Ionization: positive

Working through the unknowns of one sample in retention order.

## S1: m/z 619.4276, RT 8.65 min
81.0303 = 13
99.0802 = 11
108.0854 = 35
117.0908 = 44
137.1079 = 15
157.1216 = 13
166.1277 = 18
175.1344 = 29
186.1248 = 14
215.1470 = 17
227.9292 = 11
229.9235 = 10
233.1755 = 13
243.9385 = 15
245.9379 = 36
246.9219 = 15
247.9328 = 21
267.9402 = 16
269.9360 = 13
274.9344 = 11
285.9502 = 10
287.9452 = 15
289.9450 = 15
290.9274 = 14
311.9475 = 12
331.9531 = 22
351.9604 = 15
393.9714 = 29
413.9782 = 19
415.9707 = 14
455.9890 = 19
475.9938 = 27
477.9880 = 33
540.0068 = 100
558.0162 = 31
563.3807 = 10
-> Fragments with one fitting formula: 137.1079 C8H13N2+, 117.0908 C6H13O2+, 99.0802 C6H11O+.

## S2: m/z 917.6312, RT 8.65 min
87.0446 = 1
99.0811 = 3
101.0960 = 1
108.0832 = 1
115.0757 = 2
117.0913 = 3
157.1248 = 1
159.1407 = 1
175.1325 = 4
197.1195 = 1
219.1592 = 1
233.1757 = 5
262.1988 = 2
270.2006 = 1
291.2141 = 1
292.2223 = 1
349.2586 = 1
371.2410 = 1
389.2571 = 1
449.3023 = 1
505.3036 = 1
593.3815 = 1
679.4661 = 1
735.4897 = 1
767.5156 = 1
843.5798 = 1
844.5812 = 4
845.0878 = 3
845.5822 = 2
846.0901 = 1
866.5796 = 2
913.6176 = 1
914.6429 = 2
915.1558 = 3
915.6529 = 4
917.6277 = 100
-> Fragments with one fitting formula: 117.0913 C6H13O2+, 115.0757 C6H11O2+, 101.0960 C6H13O+, 87.0446 C4H7O2+.

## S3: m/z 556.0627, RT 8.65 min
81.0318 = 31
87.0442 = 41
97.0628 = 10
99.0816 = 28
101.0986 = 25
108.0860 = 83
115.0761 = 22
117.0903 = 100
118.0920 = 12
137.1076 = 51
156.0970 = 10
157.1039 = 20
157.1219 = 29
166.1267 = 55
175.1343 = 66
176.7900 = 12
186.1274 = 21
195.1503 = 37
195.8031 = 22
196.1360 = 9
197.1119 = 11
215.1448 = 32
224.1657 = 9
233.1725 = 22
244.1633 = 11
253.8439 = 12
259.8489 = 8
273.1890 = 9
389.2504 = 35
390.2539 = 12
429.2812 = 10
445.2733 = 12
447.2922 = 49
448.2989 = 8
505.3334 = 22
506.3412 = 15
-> Fragments with one fitting formula: 137.1076 C8H13N2+, 87.0442 C4H7O2+.

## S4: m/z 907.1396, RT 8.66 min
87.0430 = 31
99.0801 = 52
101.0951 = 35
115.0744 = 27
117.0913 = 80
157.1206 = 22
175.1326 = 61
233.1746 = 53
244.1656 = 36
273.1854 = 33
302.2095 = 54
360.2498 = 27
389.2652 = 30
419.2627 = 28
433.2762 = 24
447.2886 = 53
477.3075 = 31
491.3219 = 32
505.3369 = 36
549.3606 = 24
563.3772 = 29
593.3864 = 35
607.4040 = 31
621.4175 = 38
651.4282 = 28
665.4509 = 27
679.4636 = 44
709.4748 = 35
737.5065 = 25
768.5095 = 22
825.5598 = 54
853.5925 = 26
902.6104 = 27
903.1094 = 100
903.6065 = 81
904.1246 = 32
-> Fragments with one fitting formula: 117.0913 C6H13O2+, 99.0801 C6H11O+.

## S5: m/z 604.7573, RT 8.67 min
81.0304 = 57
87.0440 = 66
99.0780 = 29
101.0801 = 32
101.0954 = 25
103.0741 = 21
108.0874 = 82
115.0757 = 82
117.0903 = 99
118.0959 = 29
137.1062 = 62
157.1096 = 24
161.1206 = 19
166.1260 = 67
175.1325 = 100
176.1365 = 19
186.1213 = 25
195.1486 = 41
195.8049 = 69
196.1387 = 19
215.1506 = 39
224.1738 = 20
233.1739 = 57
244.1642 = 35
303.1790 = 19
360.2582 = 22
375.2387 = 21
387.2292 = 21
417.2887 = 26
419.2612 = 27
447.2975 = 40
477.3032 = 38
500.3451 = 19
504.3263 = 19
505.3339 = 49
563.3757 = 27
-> Fragments with one fitting formula: 115.0757 C6H11O2+, 87.0440 C4H7O2+.

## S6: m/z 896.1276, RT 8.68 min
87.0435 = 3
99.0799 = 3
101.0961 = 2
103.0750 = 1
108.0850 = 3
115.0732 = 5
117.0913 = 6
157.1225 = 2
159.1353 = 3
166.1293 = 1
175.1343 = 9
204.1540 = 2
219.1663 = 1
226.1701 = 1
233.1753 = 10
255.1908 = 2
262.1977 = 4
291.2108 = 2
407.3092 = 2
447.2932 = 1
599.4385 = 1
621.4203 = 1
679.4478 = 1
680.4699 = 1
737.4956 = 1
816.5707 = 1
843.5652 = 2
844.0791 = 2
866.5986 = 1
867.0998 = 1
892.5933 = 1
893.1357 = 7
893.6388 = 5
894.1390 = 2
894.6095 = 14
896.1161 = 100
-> Fragments with one fitting formula: 157.1225 C9H17O2+, 117.0913 C6H13O2+, 101.0961 C6H13O+, 87.0435 C4H7O2+.

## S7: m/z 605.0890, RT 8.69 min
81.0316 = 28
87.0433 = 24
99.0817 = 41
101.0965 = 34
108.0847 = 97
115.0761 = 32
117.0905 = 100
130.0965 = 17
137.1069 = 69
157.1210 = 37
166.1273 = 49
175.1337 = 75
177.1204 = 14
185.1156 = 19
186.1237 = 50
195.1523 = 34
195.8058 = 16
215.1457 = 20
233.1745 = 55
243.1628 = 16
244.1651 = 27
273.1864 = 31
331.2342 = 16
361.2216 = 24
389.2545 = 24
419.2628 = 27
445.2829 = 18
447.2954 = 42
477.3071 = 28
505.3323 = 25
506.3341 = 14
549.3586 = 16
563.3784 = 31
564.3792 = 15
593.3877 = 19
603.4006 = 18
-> Fragments with one fitting formula: 137.1069 C8H13N2+, 101.0965 C6H13O+.

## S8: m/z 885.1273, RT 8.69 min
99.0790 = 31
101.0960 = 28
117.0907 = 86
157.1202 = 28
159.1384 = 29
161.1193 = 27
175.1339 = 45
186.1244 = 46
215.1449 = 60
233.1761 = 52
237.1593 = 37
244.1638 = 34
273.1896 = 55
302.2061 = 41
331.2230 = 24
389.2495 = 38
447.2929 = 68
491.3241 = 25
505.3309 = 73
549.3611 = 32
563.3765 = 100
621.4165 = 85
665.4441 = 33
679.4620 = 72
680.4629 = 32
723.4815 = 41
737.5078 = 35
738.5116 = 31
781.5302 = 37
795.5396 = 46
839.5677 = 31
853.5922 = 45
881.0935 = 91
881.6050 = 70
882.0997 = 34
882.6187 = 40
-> Fragments with one fitting formula: 159.1384 C9H19O2+, 117.0907 C6H13O2+, 101.0960 C6H13O+.

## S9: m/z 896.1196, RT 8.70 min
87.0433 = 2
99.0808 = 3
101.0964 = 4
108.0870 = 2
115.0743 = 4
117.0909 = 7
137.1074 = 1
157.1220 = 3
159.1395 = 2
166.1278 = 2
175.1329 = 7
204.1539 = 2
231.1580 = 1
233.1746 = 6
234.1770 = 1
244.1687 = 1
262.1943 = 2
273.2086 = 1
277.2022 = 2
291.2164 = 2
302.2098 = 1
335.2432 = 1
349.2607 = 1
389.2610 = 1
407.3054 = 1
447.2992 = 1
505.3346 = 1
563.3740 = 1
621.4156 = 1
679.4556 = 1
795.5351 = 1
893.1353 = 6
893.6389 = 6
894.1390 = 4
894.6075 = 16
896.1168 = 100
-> Fragments with one fitting formula: 157.1220 C9H17O2+, 137.1074 C8H13N2+, 117.0909 C6H13O2+, 101.0964 C6H13O+, 99.0808 C6H11O+.

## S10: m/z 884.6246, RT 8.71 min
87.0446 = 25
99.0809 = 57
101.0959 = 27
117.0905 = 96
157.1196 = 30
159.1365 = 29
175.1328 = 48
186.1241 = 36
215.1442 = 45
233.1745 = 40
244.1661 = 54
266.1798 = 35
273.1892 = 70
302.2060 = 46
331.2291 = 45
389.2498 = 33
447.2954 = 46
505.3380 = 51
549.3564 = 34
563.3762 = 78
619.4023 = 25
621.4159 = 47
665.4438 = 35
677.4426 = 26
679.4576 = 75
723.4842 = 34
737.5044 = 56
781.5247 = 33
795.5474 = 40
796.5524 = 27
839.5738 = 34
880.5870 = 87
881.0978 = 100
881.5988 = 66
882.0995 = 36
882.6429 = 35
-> Fragments with one fitting formula: 101.0959 C6H13O+, 99.0809 C6H11O+, 87.0446 C4H7O2+.

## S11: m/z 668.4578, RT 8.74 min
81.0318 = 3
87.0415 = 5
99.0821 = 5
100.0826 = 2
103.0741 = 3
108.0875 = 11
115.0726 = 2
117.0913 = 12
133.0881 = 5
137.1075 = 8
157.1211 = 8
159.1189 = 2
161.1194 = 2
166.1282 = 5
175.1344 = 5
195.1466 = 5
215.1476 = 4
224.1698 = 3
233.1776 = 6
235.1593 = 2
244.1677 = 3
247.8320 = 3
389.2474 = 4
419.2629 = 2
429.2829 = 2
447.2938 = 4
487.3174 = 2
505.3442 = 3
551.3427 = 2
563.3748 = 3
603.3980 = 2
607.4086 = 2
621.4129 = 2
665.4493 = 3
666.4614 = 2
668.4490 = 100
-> Fragments with one fitting formula: 137.1075 C8H13N2+, 117.0913 C6H13O2+.

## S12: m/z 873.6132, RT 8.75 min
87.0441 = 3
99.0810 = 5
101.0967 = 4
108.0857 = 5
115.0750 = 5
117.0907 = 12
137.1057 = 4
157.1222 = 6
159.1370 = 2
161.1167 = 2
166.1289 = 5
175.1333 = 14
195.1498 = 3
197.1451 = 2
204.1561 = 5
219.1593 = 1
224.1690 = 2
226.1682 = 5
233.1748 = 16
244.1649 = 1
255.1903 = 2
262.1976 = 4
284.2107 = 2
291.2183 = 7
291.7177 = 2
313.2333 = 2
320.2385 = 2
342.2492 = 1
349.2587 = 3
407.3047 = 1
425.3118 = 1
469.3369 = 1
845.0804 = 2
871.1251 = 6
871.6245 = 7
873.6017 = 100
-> Fragments with one fitting formula: 157.1222 C9H17O2+, 117.0907 C6H13O2+, 115.0750 C6H11O2+, 99.0810 C6H11O+, 87.0441 C4H7O2+.

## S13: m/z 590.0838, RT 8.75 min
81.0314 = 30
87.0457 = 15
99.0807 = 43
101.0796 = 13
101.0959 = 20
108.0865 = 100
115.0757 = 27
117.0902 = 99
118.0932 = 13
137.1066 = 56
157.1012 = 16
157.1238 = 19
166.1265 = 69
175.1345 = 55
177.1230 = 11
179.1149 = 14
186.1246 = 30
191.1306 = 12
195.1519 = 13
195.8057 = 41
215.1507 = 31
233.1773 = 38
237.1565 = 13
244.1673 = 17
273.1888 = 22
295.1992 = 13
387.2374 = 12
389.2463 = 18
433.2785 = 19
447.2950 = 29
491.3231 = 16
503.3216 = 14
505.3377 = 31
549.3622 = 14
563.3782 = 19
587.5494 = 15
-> Fragments with one fitting formula: 157.1012 C12H13+, 115.0757 C6H11O2+, 101.0959 C6H13O+, 99.0807 C6H11O+.

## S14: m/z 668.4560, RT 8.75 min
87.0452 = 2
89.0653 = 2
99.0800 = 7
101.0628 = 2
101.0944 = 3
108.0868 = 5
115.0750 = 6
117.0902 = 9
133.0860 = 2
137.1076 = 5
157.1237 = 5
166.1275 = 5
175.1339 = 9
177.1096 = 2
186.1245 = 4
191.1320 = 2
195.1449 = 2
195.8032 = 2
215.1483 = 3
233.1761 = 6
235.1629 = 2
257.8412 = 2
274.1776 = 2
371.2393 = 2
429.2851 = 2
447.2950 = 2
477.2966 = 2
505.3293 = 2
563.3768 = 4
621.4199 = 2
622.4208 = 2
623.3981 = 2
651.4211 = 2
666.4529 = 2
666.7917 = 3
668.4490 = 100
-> Mass differences fit C2H7N to 623.3981. Fragments with one fitting formula: 137.1076 C8H13N2+, 133.0860 C6H13O3+, 115.0750 C6H11O2+.

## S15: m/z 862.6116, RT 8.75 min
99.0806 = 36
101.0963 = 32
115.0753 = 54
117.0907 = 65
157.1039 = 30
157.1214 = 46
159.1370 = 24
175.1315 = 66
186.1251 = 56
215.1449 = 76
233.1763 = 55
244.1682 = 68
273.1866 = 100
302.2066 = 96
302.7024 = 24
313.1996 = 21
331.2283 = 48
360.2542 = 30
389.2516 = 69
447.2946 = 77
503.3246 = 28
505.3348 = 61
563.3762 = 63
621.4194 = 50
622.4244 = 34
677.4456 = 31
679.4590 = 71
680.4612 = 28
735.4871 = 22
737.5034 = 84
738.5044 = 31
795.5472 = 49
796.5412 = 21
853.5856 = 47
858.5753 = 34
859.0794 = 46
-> Fragments with one fitting formula: 117.0907 C6H13O2+, 115.0753 C6H11O2+, 101.0963 C6H13O+, 99.0806 C6H11O+.

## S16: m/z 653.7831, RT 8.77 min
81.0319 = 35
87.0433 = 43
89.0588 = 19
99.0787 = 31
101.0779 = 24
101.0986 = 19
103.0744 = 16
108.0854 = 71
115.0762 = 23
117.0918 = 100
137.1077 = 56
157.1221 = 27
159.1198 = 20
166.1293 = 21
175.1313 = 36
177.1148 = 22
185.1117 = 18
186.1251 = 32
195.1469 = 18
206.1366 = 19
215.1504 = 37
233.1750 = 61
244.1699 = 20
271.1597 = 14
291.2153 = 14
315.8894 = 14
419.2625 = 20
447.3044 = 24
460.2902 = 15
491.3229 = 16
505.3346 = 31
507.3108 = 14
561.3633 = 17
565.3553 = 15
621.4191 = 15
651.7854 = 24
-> Fragments with one fitting formula: 157.1221 C9H17O2+, 137.1077 C8H13N2+.
